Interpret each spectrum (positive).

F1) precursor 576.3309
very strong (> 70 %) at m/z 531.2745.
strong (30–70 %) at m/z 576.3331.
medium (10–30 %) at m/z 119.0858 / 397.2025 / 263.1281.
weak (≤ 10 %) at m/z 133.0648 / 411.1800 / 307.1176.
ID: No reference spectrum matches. Ranked ion formulas (unconfirmed): C28H51NO9P+, score 0.34; C35H46NO6+, score 0.15. Losses from the precursor: C2H7N to 531.2745. Fragments with one fitting formula: 119.0858 C9H11+. Retention time: 2.8 min.

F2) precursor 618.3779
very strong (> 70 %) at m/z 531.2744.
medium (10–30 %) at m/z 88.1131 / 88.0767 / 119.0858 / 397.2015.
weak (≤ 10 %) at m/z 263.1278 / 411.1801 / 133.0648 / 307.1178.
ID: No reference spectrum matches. Ranked ion formulas (unconfirmed): C31H57NO9P+, score 0.23. Fragments with one fitting formula: 119.0858 C9H11+, 88.1131 C5H14N+, 88.0767 C4H10NO+. Retention time: 2.8 min.

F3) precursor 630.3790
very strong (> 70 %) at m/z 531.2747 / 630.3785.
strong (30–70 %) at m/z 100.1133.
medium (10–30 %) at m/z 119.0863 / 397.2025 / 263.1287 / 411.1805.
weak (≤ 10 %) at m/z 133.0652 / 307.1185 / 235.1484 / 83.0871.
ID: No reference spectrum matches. Ranked ion formulas (unconfirmed): C39H52NO6+, score 0.18. Fragments with one fitting formula: 119.0863 C9H11+, 100.1133 C6H14N+. Retention time: 2.8 min.

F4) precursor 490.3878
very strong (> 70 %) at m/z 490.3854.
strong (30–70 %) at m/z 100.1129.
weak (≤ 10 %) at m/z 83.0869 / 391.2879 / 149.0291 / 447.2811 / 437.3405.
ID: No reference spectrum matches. Ranked ion formulas (unconfirmed): C30H52NO4+, score 0.42. Fragments with one fitting formula: 100.1129 C6H14N+. Retention time: 2.8 min.

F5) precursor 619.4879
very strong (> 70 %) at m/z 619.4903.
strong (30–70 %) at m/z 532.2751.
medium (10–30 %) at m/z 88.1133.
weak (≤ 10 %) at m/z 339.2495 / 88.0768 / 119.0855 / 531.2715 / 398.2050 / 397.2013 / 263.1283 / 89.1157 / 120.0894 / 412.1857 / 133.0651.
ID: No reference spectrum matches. No formula scored well. Fragments with one fitting formula: 119.0855 C9H11+, 88.1133 C5H14N+, 88.0768 C4H10NO+. Retention time: 2.8 min.

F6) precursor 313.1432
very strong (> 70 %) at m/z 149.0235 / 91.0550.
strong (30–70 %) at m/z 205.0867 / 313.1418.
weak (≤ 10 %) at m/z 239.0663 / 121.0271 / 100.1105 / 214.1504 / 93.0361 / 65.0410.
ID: [M+H]+ of C19H20O4; probably Benzyl butyl phthalate, CCCCOC(=O)c1ccccc1C(=O)OCc1ccccc1 or a near isomer. Class: Benzene and substituted derivatives. Confidence 0.81. Retention time: 2.8 min.
Ranked candidates for C19H20O4 [M+H]+: Benzyl butyl phthalate, CCCCOC(=O)c1ccccc1C(=O)OCc1ccccc1 (0.45); something else (0.55)
Assigned peaks: m/z 91.0550 C7H7+; m/z 149.0235 C8H5O3+; m/z 205.0867 C12H13O3+; m/z 313.1418 C19H21O4+ (precursor)

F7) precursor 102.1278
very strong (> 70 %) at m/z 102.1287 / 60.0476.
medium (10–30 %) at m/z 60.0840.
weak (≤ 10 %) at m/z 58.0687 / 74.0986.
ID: Ion formula probably C6H16N+. Retention time: 2.9 min.

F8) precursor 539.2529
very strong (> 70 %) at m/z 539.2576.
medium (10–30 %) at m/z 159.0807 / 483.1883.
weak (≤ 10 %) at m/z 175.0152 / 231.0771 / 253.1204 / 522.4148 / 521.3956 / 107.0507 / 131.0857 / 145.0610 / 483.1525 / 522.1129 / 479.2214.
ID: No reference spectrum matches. No formula scored well. Losses from the precursor: C4H8 to 483.1883. Fragments with one fitting formula: 131.0857 C10H11+. Retention time: 2.9 min.

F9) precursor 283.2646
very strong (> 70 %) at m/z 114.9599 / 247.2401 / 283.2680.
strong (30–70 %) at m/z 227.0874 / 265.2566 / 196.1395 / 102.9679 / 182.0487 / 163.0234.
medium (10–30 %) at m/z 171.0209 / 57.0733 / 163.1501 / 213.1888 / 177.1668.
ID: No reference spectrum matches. No formula scored well. Retention time: 3.0 min.

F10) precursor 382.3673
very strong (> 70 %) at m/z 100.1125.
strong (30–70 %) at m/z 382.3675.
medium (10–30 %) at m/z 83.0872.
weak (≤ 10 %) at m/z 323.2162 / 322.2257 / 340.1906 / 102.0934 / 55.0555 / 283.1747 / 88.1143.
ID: Ion formula probably C24H48NO2+. A better scan would help confirm this. Confidence 0.73. Retention time: 3.0 min.
Assigned peaks: m/z 100.1125 C6H14N+; m/z 382.3675 C24H48NO2+ (precursor)

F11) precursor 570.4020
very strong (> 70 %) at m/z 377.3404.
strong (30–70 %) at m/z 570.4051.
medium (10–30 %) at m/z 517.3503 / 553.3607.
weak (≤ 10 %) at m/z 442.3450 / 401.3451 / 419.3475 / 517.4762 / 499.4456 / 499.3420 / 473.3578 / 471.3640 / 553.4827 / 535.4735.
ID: Tentatively CCCCCCCCCCCCCCCCCCCc1cc(O)cc(OC2OC(C(=O)O)C(O)C(O)C2O)c1 or a related isomer (C31H52O8, [M+NH4]+). Confidence 0.69. Retention time: 3.0 min.
Ranked candidates for C31H52O8 [M+NH4]+: CCCCCCCCCCCCCCCCCCCc1cc(O)cc(OC2OC(C(=O)O)C(O)C(O)C2O)c1 (0.69); something else (0.31)
Assigned peaks: m/z 377.3404 C25H45O2+; m/z 517.3503 C31H49O6+; m/z 570.4051 C31H56NO8+ (precursor)

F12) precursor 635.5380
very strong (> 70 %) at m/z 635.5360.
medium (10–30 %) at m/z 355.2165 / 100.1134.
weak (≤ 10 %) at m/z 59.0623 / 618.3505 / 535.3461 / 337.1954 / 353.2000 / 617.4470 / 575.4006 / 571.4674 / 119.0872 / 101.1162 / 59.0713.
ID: Ion formula probably C38H71N2O5+. Another ion of the same compound would help confirm this. Retention time: 3.0 min.

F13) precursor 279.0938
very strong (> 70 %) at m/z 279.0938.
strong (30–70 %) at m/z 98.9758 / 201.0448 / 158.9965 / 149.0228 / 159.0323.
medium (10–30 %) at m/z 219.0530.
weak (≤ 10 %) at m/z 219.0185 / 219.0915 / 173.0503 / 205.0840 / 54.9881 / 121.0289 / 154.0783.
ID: Composition C18H16OP+; not identified further. Much of the strong signal is not assigned to this ion. Retention time: 3.1 min.

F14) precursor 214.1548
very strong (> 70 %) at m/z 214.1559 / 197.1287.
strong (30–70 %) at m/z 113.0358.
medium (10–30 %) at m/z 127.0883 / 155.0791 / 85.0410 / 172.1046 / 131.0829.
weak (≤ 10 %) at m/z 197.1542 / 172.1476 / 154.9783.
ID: Likely formula C10H19N3O2 ([M+H]+, ion C10H20N3O2+). A better scan would help confirm this. Confidence 0.76. Retention time: 3.1 min.
Assigned peaks: m/z 113.0358 C4H5N2O2+; m/z 197.1287 C10H17N2O2+; m/z 214.1559 C10H20N3O2+ (precursor)

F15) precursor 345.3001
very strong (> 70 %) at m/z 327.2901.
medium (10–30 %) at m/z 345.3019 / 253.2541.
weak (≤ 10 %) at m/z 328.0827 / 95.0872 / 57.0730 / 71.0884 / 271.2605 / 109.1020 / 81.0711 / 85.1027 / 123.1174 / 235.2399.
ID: Tentatively the lipid MG 17:0 (C20H40O4, [M+H]+). A better scan would help confirm this. Confidence 0.50. Retention time: 3.1 min.
Assigned peaks: m/z 253.2541 C17H33O+; m/z 327.2901 C20H39O3+; m/z 345.3019 C20H41O4+ (precursor)

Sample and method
Organism or sample type: Homo sapiens
Sample metadata: method: reversed-phase LC-MS, positive mode, QTOF; clinical group: scleroderma, high risk, borderline pulmonary pressures; material: plasma; treatment: rest
Study: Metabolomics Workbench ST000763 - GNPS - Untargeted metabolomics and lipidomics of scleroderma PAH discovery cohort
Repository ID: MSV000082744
